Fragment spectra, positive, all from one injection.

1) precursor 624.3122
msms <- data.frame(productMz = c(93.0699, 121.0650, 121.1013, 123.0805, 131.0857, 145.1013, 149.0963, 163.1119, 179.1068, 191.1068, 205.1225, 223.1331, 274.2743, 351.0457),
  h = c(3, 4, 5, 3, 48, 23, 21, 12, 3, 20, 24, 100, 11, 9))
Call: Fragments with one fitting formula: 163.1119 C11H15O+, 149.0963 C10H13O+, 145.1013 C11H13+. Candidate ion formulas, none certain: C26H52NNaO12P+ (100% of fragment height). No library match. Retention time: 614 s.

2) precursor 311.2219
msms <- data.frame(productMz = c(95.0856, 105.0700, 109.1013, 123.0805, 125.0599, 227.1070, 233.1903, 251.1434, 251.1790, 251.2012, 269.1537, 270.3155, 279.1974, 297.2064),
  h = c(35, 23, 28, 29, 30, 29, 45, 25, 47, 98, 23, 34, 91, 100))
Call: Neutral losses: C2H4O2 to 251.2012. Ion C18H31O4+, likely [M+H]+ of C18H30O4; structure open. Estimated probability 0.78. Retention time: 622 s.

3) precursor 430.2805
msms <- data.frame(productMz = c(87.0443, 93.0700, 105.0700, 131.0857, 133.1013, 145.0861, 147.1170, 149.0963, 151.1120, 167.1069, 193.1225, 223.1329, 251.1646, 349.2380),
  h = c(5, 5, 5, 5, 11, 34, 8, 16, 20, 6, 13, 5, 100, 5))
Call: Ion C22H40NO7+, likely [M+NH4]+ of C22H36O7; structure open. Estimated probability 0.82. Retention time: 603 s.

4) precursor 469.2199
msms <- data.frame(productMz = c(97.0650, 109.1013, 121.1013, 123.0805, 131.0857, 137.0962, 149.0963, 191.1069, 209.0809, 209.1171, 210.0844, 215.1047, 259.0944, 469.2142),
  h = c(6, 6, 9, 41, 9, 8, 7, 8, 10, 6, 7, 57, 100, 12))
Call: Ion C25H34NaO7+, likely [M+Na]+ of C25H34O7; structure open. Another ion of the same compound would help confirm this. Estimated probability 0.87. Retention time: 582 s.

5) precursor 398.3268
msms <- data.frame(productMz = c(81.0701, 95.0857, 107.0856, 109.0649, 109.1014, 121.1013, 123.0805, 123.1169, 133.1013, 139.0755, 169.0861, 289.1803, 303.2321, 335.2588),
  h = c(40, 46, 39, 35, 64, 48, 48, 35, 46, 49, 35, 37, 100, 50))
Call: Ion C23H44NO4+, likely [M+NH4]+ of C23H40O4; structure open. Estimated probability 0.81. Retention time: 615 s.

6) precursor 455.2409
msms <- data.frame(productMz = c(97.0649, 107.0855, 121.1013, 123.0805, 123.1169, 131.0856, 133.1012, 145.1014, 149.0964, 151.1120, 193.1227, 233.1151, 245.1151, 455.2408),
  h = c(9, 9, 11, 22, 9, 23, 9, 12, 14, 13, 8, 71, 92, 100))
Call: Ion C25H36NaO6+, likely [M+Na]+ of C25H36O6; structure open. Estimated probability 0.82. Retention time: 606 s.

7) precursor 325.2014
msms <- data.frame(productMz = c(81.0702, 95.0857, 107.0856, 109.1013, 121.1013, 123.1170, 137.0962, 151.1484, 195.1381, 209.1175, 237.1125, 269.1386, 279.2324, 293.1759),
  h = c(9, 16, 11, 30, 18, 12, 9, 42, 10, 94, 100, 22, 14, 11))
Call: Neutral losses: CH4O to 293.1759, C4H8 to 269.1386. Tentative composition C18H29O5+. Possibly formed in the source. Estimated probability 0.84. Retention time: 601 s.

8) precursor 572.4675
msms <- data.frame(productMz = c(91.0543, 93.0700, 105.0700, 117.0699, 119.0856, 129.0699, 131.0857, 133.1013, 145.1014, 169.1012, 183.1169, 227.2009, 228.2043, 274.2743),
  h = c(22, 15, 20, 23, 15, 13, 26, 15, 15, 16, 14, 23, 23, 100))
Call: Tentative composition C36H62NO4+. Estimated probability 0.56. Retention time: 626 s.

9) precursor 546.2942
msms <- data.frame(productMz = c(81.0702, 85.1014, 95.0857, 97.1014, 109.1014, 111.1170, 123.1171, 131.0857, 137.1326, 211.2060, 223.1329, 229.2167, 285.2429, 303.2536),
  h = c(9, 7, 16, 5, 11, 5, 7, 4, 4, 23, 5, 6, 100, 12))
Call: Fragment formulas: 285.2429 C17H33O3+, 211.2060 C14H27O+, 95.0857 C7H11+. Tentatively the lipid SQMG 14:0 (C23H44O11S, [M+NH4]+). Estimated probability 0.65. Retention time: 594 s.

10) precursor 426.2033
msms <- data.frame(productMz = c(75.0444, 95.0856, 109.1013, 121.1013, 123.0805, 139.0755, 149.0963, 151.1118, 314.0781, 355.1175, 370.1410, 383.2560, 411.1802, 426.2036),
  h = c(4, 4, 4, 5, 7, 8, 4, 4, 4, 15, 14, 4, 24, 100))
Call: Neutral losses: C4H8 to 370.1410. Fragments with one fitting formula: 151.1118 C10H15O+, 149.0963 C10H13O+, 139.0755 C8H11O2+, 109.1013 C8H13+, 95.0856 C7H11+, 75.0444 C3H7O2+. Candidate ion formulas, none certain: C23H28N3O5+ (92% of fragment height). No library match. Retention time: 579 s.

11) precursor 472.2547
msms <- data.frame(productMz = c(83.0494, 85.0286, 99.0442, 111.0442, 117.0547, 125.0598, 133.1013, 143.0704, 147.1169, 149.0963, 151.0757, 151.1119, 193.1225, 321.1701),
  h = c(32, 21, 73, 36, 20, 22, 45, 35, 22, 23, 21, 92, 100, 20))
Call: Tentative composition C23H38NO9+. Estimated probability 0.84. Retention time: 603 s.

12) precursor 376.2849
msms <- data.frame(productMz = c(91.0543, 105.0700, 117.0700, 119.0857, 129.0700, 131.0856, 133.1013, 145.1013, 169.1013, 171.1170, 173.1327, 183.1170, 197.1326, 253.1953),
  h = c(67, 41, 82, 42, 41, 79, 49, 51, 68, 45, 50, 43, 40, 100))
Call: Fragment formulas: 173.1327 C13H17+, 171.1170 C13H15+, 169.1013 C13H13+, 145.1013 C11H13+, 117.0700 C9H9+, 91.0543 C7H7+. The ion is C23H38NO3+. Estimated probability 0.99. Retention time: 632 s.

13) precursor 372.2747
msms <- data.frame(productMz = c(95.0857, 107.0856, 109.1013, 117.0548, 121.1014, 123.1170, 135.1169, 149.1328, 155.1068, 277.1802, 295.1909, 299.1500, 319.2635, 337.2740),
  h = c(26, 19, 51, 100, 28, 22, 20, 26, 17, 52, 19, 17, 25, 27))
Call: Main product ions: 277.1802 C17H25O3+, 117.0548 C5H9O3+. Ion C20H38NO5+, likely [M+NH4]+ of C20H34O5; structure open. Estimated probability 0.86. Retention time: 594 s.

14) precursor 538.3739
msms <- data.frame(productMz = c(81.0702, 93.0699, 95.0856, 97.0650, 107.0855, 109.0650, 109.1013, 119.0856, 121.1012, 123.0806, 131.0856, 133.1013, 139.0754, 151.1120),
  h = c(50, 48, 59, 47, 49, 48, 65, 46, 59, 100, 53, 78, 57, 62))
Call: Tentative composition C30H52NO7+. Estimated probability 0.59. Retention time: 640 s.

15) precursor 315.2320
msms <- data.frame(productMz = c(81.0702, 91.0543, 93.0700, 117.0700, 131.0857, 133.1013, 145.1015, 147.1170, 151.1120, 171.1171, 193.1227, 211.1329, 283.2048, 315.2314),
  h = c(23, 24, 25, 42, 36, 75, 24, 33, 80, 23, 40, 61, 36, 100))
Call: Neutral losses: CH4O to 283.2048. Tentatively the lipid FA 20:5;O methyl ester (C21H32O3, [M+H-H2O]+). Estimated probability 0.66. Retention time: 643 s.

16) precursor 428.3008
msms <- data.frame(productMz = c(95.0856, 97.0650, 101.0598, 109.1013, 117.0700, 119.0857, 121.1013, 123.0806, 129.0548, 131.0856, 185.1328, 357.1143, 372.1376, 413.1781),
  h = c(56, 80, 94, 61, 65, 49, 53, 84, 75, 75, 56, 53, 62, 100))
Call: Ion C23H42NO6+, likely [M+NH4]+ of C23H38O6; structure open. Estimated probability 0.90. Retention time: 578 s.

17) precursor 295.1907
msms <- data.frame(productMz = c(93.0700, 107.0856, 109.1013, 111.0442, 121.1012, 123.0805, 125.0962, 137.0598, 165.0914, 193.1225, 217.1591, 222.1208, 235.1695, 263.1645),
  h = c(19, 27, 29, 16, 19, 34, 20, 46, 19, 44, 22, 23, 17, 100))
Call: Neutral losses: CH4O to 263.1645, C2H4O2 to 235.1695. Main product ions: 263.1645 C16H23O3+, 193.1225 C12H17O2+, 137.0598 C8H9O2+, 109.1013 C8H13+. Ion C17H27O4+, likely [M+H]+ of C17H26O4; structure open. Estimated probability 0.86. Retention time: 617 s.

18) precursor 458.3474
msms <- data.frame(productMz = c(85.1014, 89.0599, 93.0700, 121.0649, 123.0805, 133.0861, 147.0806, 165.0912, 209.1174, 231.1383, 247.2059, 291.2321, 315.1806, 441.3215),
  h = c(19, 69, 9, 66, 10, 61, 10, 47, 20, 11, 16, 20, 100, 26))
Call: Neutral losses: NH3 to 441.3215. [M+NH4]+ of C25H44O6; a weak lead is CCCCCCCCCc1ccc(OCCOCCOCCOCCOCCO)cc1 or something close to it. Likely class: Benzene and substituted derivatives. Estimated probability 0.51. Retention time: 636 s.
Possible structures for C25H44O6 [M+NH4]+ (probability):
- CCCCCCC(C)(C)c1ccc(OCCOCCOCCOCCOCCO)cc1, p=0.28
- CCCCCCCCCc1ccc(OCCOCCOCCOCCOCCO)cc1, p=0.14
- not listed, p=0.58

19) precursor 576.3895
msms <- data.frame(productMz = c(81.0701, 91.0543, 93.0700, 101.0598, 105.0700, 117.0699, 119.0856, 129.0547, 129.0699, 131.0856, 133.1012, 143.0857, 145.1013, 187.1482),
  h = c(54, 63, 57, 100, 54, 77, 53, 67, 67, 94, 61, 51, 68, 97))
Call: Peaks explained: 187.1482 C14H19+, 145.1013 C11H13+, 129.0699 C10H9+, 129.0547 C6H9O3+, 117.0699 C9H9+, 101.0598 C5H9O2+. Ion C33H54NO7+, likely [M+NH4]+ of C33H50O7; structure open. Estimated probability 0.81. Retention time: 634 s.

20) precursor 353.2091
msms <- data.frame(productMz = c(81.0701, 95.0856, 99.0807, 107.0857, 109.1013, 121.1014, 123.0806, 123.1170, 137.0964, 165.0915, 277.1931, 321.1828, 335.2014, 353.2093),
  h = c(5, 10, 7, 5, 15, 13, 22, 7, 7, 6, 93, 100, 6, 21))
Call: Neutral losses: CH4O to 321.1828. Tentative composition C21H30NaO3+. Estimated probability 0.72. Retention time: 632 s.

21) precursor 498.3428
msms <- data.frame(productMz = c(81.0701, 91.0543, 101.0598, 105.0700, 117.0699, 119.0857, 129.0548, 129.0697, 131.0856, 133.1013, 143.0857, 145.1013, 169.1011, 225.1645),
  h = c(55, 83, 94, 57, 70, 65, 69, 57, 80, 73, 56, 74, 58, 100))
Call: Ion C27H48NO7+, likely [M+NH4]+ of C27H44O7; structure open. Estimated probability 0.70. Retention time: 640 s.

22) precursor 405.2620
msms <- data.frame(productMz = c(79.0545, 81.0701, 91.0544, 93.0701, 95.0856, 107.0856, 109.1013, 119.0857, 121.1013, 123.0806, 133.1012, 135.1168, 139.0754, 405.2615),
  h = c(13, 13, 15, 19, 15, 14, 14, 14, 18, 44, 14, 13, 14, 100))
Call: Fragments with one fitting formula: 139.0754 C8H11O2+, 119.0857 C9H11+, 109.1013 C8H13+, 107.0856 C8H11+, 95.0856 C7H11+, 93.0701 C7H9+, 91.0544 C7H7+, 79.0545 C6H7+. Often a marker: 91.0544 (benzyl or tropylium); isomers are possible. No confident formula. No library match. Retention time: 613 s.

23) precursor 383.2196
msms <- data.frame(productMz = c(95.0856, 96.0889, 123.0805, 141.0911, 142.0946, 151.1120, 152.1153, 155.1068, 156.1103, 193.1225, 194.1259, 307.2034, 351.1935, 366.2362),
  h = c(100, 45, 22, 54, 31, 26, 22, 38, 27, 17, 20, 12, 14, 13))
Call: Neutral losses: CH4O to 351.1935. Fragments: 141.0911 C8H13O2+, 95.0856 C7H11+. Tentative composition C22H32NaO4+. Estimated probability 0.69. Retention time: 618 s.

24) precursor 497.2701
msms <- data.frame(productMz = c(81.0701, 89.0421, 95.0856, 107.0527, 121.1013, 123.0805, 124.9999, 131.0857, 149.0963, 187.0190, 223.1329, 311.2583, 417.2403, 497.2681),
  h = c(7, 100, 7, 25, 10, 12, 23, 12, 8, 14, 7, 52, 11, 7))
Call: Fragments with one fitting formula: 149.0963 C10H13O+, 95.0856 C7H11+, 81.0701 C6H9+. Candidate ion formulas, none certain: C28H42NaO4S+ (100% of fragment height). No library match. Retention time: 582 s.

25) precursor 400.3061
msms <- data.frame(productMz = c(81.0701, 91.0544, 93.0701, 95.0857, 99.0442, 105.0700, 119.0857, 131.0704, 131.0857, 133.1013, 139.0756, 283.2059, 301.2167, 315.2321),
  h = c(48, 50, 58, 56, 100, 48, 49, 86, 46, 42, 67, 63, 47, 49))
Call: Ion C22H42NO5+, likely [M+NH4]+ of C22H38O5; structure open. Estimated probability 0.82. Retention time: 609 s.

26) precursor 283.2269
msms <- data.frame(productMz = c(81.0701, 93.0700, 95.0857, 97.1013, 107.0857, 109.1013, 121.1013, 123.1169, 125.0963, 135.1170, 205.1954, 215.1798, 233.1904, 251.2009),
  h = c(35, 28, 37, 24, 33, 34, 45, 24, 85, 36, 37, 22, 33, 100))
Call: Neutral losses: CH4O to 251.2009. Main product ions: 251.2009 C16H27O2+, 125.0963 C8H13O+, 95.0857 C7H11+. Tentatively the lipid FA 16:2;O methyl ester (C17H30O3, [M+H]+). Estimated probability 0.83. Retention time: 642 s.

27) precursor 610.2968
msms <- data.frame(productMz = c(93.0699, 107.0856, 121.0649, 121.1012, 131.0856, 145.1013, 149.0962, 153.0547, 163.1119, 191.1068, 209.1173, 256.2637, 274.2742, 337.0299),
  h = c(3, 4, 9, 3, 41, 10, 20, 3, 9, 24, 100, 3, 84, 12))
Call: Fragments with one fitting formula: 163.1119 C11H15O+, 149.0962 C10H13O+, 145.1013 C11H13+, 121.0649 C8H9O+. Candidate ion formulas, none certain: C29H44N3O11+ (100% of fragment height). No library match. Retention time: 591 s.

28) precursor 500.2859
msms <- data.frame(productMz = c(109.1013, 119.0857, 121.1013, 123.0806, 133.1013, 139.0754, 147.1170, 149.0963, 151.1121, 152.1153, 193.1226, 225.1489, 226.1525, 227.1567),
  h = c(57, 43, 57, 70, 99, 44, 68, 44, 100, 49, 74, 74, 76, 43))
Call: Main product ions: 225.1489 C13H21O3+, 151.1121 C10H15O+. Tentative composition C25H42NO9+. Estimated probability 0.72. Retention time: 604 s.

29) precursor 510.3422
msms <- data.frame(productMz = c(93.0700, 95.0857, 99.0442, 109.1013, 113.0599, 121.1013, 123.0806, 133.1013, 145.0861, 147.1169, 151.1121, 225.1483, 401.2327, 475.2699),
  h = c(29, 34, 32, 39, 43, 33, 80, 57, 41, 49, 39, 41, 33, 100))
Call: Ion C28H48NO7+, likely [M+NH4]+ of C28H44O7; structure open. A better scan would help confirm this. Estimated probability 0.86. Retention time: 644 s.

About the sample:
Source: Pseudo-nitzschia cuspidata
Instrument: Q Exactive
Treatment: jasmonic acid
Method: Q Exactive
Project: 220420 PcuspJA EnvMetabOrbi
